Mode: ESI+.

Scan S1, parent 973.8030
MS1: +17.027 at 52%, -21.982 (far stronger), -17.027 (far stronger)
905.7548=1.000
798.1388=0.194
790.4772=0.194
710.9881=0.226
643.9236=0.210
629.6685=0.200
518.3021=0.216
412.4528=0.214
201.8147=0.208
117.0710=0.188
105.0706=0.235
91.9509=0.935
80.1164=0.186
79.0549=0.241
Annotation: Tentative composition C63H106NO6+. What was isolated is the M+1 isotope of that ion. RT 20.6 min. Energy setting: 27.5.

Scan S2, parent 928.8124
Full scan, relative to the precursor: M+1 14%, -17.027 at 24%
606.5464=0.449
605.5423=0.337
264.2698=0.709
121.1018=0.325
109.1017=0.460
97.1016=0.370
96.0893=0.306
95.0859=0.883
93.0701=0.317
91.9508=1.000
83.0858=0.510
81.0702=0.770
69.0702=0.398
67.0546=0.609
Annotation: Tentative composition C59H108NO6+. What was isolated is the M+2 isotope of that ion. RT 20.6 min. Energy setting: 27.5.

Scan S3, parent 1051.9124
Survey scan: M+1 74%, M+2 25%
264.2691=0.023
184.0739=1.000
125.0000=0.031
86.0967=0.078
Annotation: C63H124N2O7P+; most likely C63H120NO7P as [M+NH4]+. No structure assigned. RT 20.6 min. Energy setting: 27.5.
Structure candidates for C63H123N2O7P [M+H]+, most likely first: CCCCCCCCC=CCCCCCCCCCCCCCC(=O)OC(C=CCCCCCCCCCCCCC)C(COP(=O)([O-])OCC[N+](C)(C)C)NC(=O)CCCCCCCCCCCCCCC, p=6% | CCCCCCCCC=CCCCCCCCCCCCC(=O)OC(C=CCCCCCCCCCCCCC)C(COP(=O)([O-])OCC[N+](C)(C)C)NC(=O)CCCCCCCCCCCCCCCCC, p=4% | something else, p=90%

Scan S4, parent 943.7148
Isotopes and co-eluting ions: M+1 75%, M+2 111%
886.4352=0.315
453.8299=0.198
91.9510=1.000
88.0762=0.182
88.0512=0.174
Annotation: Tentative composition C59H100KO6+. Another ion of the same compound would help confirm this. Much of the strong signal is not assigned to this ion. RT 20.5 min. Energy setting: 27.5.

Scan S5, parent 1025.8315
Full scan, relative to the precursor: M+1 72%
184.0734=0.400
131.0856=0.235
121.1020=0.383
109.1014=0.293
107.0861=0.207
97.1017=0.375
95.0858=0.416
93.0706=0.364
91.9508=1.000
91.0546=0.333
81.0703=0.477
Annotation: Fragments with one fitting formula: 131.0856 C10H11+, 121.1020 C9H13+, 109.1014 C8H13+, 97.1017 C7H13+, 95.0858 C7H11+, 93.0706 C7H9+, 91.0546 C7H7+, 81.0703 C6H9+. Commonly read as 91.0546 (benzyl or tropylium), though other structures fit. RT 20.5 min. Energy setting: 27.5.

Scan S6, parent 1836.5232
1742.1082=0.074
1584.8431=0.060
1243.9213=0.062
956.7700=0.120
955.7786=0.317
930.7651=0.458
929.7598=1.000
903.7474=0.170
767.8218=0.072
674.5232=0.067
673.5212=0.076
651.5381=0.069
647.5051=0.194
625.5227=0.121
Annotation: Tentative composition C118H204NaO12+. Another ion of the same compound would help confirm this. Much of the strong signal is not assigned to this ion. RT 20.6 min. Energy setting: 27.5.

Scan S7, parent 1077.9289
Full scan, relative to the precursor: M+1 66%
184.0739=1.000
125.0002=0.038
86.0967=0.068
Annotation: Tentative composition C65H126N2O7P+. RT 20.6 min. Energy setting: 27.5.

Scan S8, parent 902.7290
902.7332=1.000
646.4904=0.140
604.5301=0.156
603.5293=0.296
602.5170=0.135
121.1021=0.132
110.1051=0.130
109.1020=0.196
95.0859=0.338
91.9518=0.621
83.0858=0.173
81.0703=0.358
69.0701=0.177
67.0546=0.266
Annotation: Fragments with one fitting formula: 121.1021 C9H13+, 109.1020 C8H13+, 95.0859 C7H11+, 83.0858 C6H11+, 81.0703 C6H9+, 69.0701 C5H9+, 67.0546 C5H7+. The spectrum may be mixed. RT 20.6 min. Energy setting: 27.5.

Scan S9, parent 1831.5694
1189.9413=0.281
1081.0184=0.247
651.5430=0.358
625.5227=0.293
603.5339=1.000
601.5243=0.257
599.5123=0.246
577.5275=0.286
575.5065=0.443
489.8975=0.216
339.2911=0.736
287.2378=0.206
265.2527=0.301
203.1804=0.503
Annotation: The ion is C118H208NO12+. Another ion of the same compound would help confirm this. Much of the strong signal is not assigned to this ion. RT 20.6 min. Energy setting: 27.5.

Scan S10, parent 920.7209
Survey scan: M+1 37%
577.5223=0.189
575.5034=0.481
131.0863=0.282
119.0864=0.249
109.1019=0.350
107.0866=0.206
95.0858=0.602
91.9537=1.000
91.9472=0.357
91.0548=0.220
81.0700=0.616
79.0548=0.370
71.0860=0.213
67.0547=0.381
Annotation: Fragments with one fitting formula: 131.0863 C10H11+, 119.0864 C9H11+, 109.1019 C8H13+, 95.0858 C7H11+, 91.0548 C7H7+, 81.0700 C6H9+, 79.0548 C6H7+, 67.0547 C5H7+. Commonly read as 91.0548 (benzyl or tropylium), though other structures fit. RT 20.5 min. Energy setting: 27.5.

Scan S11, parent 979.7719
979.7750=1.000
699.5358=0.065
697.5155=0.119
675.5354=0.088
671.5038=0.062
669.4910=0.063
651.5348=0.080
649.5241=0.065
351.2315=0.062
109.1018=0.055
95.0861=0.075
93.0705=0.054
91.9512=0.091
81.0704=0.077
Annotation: Tentative composition C63H104NaO6+. Class: Glycerolipids. RT 20.5 min. Energy setting: 27.5.

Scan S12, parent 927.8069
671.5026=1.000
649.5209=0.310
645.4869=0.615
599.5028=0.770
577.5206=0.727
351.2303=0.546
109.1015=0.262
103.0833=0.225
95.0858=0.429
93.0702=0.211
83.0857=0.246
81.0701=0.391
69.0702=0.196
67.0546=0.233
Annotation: The ion is C58H107N2O6+. Another ion of the same compound would help confirm this. The spectrum may be mixed. RT 20.5 min. Energy setting: 27.5.

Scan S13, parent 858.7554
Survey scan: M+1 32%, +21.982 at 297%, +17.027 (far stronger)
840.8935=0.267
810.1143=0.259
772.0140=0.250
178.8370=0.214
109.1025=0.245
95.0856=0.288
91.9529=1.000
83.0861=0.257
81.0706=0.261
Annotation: Tentative composition C54H100NO6+. A better scan would help confirm this. Much of the strong signal is not assigned to this ion. RT 20.5 min. Energy setting: 27.5.

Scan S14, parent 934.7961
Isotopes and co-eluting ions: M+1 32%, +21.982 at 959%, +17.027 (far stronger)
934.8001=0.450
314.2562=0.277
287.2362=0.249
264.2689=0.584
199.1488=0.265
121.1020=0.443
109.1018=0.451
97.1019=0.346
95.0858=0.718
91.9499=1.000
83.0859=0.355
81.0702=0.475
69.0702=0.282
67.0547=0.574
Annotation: The ion is C61H105O6+. Class: Glycerolipids. What was isolated is the M+1 isotope of that ion. RT 20.6 min. Energy setting: 27.5.

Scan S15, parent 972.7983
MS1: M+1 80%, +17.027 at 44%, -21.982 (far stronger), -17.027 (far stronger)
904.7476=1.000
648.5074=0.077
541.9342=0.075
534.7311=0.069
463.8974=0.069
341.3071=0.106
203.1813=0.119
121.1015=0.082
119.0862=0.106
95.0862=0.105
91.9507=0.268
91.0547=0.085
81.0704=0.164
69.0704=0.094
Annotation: Tentative composition C63H106NO6+. RT 20.6 min. Energy setting: 27.5.

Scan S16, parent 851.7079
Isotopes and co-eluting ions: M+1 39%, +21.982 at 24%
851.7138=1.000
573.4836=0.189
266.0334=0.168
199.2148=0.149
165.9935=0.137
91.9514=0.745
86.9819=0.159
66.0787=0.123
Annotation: Tentative composition C53H96NaO6+. A better scan would help confirm this. RT 20.6 min. Energy setting: 27.5.

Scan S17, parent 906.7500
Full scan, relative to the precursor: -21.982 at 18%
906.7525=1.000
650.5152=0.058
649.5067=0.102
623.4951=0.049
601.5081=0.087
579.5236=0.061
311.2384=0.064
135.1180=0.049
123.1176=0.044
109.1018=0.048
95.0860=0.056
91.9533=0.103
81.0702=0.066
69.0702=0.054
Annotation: Tentative composition C58H100NO6+. Class: Glycerolipids. RT 20.6 min. Energy setting: 27.5.

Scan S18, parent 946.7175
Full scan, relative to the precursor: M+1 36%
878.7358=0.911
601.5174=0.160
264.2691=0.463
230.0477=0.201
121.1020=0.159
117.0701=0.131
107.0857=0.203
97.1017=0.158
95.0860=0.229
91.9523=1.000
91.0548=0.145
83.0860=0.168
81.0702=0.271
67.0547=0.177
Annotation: Tentative composition C52H100NO13+. A better scan would help confirm this. RT 20.5 min. Energy setting: 27.5.

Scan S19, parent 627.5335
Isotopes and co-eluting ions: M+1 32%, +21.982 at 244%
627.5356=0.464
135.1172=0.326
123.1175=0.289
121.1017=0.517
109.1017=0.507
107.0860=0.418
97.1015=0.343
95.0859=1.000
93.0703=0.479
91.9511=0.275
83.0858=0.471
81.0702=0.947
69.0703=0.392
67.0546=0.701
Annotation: C41H71O4+; most likely C41H72O5 as [M+H-H2O]+. No structure assigned. Class: Glycerolipids. RT 20.5 min. Energy setting: 27.5.

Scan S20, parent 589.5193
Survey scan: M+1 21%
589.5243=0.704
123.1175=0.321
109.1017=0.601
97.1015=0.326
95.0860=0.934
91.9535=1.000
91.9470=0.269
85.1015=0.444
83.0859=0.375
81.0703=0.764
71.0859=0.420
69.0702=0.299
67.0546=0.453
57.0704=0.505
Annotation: The ion is C38H69O4+. Class: Glycerolipids. RT 20.6 min. Energy setting: 27.5.

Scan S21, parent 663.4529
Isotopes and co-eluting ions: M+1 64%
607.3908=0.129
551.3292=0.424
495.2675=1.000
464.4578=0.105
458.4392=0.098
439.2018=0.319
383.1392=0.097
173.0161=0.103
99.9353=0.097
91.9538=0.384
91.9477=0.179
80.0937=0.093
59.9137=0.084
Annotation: Precursor loses C4H8 to 607.3908. [M+H]+ of C42H63O4P; probably Tris(2,4-di-tert-butylphenyl)phosphate, CC(C)(C)c1ccc(OP(=O)(Oc2ccc(C(C)(C)C)cc2C(C)(C)C)Oc2ccc(C(C)(C)C)cc2C(C)(C)C)c(C(C)(C)C)c1 or a near isomer. RT 20.7 min. Energy setting: 27.5.
Structure candidates for C42H63O4P [M+H]+, most likely first: Tris(2,4-di-tert-butylphenyl)phosphate, CC(C)(C)c1ccc(OP(=O)(Oc2ccc(C(C)(C)C)cc2C(C)(C)C)Oc2ccc(C(C)(C)C)cc2C(C)(C)C)c(C(C)(C)C)c1, p=33% | tris(3,5-ditert-butylphenyl) phosphate, CC(C)(C)c1cc(OP(=O)(Oc2cc(C(C)(C)C)cc(C(C)(C)C)c2)Oc2cc(C(C)(C)C)cc(C(C)(C)C)c2)cc(C(C)(C)C)c1, p=7% | something else, p=60%

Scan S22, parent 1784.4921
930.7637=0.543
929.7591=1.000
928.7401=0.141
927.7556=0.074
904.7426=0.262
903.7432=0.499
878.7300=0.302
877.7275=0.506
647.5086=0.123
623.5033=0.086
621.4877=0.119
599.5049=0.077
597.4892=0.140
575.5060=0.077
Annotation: The ion is C114H200NaO12+. Another ion of the same compound would help confirm this. Much of the strong signal is not assigned to this ion. RT 20.5 min. Energy setting: 27.5.

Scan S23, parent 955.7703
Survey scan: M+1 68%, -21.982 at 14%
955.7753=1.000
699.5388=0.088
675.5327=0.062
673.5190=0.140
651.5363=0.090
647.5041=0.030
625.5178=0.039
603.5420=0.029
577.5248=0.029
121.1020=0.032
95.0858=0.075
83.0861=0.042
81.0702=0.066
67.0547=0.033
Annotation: C61H104NaO6+; most likely C61H104O6 as [M+Na]+. No structure assigned. Class: Glycerolipids. RT 20.7 min. Energy setting: 27.5.

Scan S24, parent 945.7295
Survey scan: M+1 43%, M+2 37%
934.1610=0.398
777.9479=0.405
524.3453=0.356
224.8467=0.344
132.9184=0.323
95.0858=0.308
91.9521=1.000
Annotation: The ion is C59H102KO6+. Another ion of the same compound would help confirm this. Much of the strong signal is not assigned to this ion. RT 20.6 min. Energy setting: 27.5.

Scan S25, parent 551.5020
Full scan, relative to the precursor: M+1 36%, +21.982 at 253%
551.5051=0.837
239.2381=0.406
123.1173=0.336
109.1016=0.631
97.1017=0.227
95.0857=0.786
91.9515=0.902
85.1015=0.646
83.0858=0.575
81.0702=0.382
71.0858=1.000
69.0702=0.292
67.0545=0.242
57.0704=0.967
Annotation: Tentative composition C35H67O4+. RT 20.5 min. Energy setting: 27.5.

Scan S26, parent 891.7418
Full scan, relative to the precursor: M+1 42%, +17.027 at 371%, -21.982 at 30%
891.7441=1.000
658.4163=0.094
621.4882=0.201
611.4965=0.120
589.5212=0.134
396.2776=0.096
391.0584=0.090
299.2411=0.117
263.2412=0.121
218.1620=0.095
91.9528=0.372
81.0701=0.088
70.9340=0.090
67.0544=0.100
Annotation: The ion is C56H100NaO6+. A better scan would help confirm this. RT 20.7 min. Energy setting: 27.5.

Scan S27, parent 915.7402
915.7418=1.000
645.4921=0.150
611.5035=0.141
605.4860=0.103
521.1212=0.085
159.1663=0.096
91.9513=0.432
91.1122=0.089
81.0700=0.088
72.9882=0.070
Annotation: The ion is C58H100NaO6+. Another ion of the same compound would help confirm this. The spectrum may be mixed. RT 20.5 min. Energy setting: 27.5.

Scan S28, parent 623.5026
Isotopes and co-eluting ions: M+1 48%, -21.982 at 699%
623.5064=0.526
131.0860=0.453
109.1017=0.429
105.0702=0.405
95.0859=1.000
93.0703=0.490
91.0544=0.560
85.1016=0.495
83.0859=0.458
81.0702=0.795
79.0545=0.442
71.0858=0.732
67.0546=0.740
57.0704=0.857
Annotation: Tentative composition C41H67O4+. RT 20.5 min. Energy setting: 27.5.

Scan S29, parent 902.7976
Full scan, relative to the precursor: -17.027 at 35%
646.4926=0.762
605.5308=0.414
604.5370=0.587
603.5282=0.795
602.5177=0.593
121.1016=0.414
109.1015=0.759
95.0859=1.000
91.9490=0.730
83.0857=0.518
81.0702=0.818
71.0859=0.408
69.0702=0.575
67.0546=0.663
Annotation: Fragments with one fitting formula: 121.1016 C9H13+, 109.1015 C8H13+, 95.0859 C7H11+, 83.0857 C6H11+, 81.0702 C6H9+, 71.0859 C5H11+, 69.0702 C5H9+, 67.0546 C5H7+. RT 20.5 min. Energy setting: 27.5.

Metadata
Source: Mus musculus
Instrument: Thermo Q Exactive Orbitrap
Sample: medium: control diet; treatment: dimethyl fumarate; material: blood plasma; chromatography: Reversed phase; Thermo Acclaim C30 (150 x 2.1mm,3um); diet: ctrl
Data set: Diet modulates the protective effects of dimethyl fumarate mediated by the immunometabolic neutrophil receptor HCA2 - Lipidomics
